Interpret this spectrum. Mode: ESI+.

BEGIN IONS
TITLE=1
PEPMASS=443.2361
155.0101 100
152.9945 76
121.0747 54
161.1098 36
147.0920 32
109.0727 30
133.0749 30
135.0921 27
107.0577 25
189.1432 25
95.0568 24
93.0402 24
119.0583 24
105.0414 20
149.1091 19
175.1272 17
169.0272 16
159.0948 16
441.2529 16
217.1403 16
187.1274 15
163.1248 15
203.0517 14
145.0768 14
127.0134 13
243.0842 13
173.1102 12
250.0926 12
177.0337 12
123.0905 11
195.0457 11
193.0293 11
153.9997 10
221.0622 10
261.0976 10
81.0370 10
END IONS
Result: Best ion formula, uncertain: C28H31N2O3+. This scan alone may not settle the call. Some main peaks are unassigned, so the spectrum may be mixed. tR 5.3 min.

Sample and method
Source given for the study: Several mushrooms species
Acquired on: impact HD
Study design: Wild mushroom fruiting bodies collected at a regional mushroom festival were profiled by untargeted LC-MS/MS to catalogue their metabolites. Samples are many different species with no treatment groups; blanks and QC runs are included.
Extract: methanol
Setting: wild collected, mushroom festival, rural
Material: mushroom fruiting body tissue
Data set: Mount Pisgah Mushrooms 2019 Samples
